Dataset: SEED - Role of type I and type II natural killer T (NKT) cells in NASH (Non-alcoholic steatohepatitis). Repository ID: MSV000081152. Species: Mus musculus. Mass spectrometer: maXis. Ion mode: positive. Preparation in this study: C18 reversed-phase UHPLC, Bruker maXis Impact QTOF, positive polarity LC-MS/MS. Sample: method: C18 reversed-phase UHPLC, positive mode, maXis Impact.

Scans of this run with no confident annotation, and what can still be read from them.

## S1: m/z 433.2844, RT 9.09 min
188.108   36.21 = C12H14NO+
202.122   14.82
203.119   19.60 = C12H15N2O+
216.138   100.00 = C14H18NO+
217.142   17.91
231.148   57.13
349.192   14.88 = C22H25N2O2+ (loss of C6H12)
375.208   59.91 = C24H27N2O2+ (loss of C4H10)
377.223   36.40 = C24H29N2O2+ (loss of C4H8)
433.286   65.58 = C28H37N2O2+ (precursor)
Identity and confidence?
[M+H]+ of C28H36N2O2, probably CCOc1ccc2c(c1)C(C)=CC(C)(C)N2c1cc(OCC)cc2c1NC(C)(C)C=C2C. Likely class: Quinolines and derivatives.
Chance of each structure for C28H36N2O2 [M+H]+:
0.71 CCOc1ccc2c(c1)C(C)=CC(C)(C)N2c1cc(OCC)cc2c1NC(C)(C)C=C2C
0.29 not listed

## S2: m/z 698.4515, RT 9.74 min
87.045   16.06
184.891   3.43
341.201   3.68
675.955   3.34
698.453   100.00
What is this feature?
Reads as siloxane background ion. A better scan would help confirm this.

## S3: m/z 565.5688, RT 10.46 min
158.964   10.31
281.297   16.48
282.280   100.00 = C18H36NO+
283.283   20.32
299.307   26.86 = C18H39N2O+
309.325   19.67
310.312   94.19 = C20H40NO+
311.314   17.85
327.338   27.20 = C20H43N2O+
563.379   12.94
What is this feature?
Best ion formula, uncertain: C36H73N2O2+. The call may need more than this one scan.
Chance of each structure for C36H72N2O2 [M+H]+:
0.10 N-[2-(hexadecanoylamino)ethyl]octadecanamide, CCCCCCCCCCCCCCCCCC(=O)NCCNC(=O)CCCCCCCCCCCCCCC
0.04 CCCCCCCCCCCCCCCC(=O)NCCN(CC)C(=O)CCCCCCCCCCCCCCC (in silico)
0.86 not listed

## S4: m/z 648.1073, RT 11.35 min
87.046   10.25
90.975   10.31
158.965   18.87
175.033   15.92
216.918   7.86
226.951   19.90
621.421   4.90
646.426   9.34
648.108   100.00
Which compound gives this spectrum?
Reads as inorganic or metal-containing ion.

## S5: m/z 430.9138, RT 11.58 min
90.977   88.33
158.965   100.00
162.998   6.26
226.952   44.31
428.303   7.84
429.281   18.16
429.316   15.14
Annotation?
Likely salt cluster ion: C6H6O12Na7+.

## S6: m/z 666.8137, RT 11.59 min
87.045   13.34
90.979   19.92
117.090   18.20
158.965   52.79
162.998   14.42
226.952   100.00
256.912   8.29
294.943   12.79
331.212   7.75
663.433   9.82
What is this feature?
Reads as inorganic or metal-containing ion.

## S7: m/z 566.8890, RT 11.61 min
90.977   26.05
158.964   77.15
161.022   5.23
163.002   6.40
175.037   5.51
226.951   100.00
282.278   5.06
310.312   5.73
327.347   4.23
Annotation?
Reads as inorganic or metal-containing ion.

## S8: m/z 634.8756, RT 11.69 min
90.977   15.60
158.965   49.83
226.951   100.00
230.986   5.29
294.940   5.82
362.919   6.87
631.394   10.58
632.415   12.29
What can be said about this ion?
Reads as inorganic or metal-containing ion.

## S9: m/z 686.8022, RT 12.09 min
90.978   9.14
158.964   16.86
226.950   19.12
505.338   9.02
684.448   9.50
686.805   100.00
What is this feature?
Reads as inorganic or metal-containing ion.

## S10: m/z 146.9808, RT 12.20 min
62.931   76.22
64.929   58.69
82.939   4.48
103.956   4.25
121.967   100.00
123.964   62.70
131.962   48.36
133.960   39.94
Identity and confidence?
Reads as inorganic or metal-containing ion.

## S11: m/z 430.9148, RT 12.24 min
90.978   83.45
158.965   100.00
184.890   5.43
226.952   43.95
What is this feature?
Likely salt cluster ion: C6H6O12Na7+.

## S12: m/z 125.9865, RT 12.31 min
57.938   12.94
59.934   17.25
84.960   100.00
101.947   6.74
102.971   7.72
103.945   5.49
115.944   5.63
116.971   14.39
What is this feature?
Reads as inorganic or metal-containing ion.

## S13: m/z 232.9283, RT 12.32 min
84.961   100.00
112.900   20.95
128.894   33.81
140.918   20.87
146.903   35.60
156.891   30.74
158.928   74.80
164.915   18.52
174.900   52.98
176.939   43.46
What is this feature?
Reads as inorganic or metal-containing ion.

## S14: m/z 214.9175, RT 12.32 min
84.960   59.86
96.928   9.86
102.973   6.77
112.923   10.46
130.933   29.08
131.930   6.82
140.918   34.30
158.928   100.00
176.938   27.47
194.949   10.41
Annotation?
Reads as inorganic or metal-containing ion.
